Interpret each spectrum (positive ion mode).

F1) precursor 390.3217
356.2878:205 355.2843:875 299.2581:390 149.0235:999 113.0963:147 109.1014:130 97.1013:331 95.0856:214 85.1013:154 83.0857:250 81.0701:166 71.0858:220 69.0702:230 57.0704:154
Ion C21H44NO5+, likely [M+NH4]+ of C21H40O5; structure open. (p = 0.99). Eluted at 335 s.
Peak formulas, by exact mass: 355.2843 = C21H39O4+ loss of H2O + NH3; 299.2581 = C18H35O3+ loss of C3H9NO2; 113.0963 = C7H13O+; 109.1014 = C8H13+; 97.1013 = C7H13+; 95.0856 = C7H11+; 85.1013 = C6H13+; 83.0857 = C6H11+; 81.0701 = C6H9+; 71.0858 = C5H11+; 69.0702 = C5H9+; 57.0704 = C4H9+

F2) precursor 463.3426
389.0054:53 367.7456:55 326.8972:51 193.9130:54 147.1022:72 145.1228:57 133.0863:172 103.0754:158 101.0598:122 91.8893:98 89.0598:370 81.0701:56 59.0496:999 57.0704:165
Tentative composition C28H47O5+. (p = 0.55). Eluted at 312 s.
Peak formulas, by exact mass: 147.1022 = C7H15O3+; 145.1228 = C8H17O2+; 103.0754 = C5H11O2+; 101.0598 = C5H9O2+; 81.0701 = C6H9+; 59.0496 = C3H7O+; 57.0704 = C4H9+

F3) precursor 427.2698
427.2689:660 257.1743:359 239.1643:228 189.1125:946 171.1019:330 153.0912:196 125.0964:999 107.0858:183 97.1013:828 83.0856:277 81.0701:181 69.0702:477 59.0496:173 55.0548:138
Tentative composition C23H39O7+. (p = 0.51). Eluted at 296 s.
Peak formulas, by exact mass: 427.2689 = precursor; 257.1743 = C14H25O4+ loss of C9H14O3; 239.1643 = C14H23O3+ loss of C9H16O4; 189.1125 = C9H17O4+; 171.1019 = C9H15O3+; 153.0912 = C9H13O2+; 125.0964 = C8H13O+; 107.0858 = C8H11+; 97.1013 = C7H13+; 83.0856 = C6H11+; 81.0701 = C6H9+; 69.0702 = C5H9+; 59.0496 = C3H7O+; 55.0548 = C4H7+

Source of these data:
Source: Homo sapiens
MS platform: Q Exactive
Study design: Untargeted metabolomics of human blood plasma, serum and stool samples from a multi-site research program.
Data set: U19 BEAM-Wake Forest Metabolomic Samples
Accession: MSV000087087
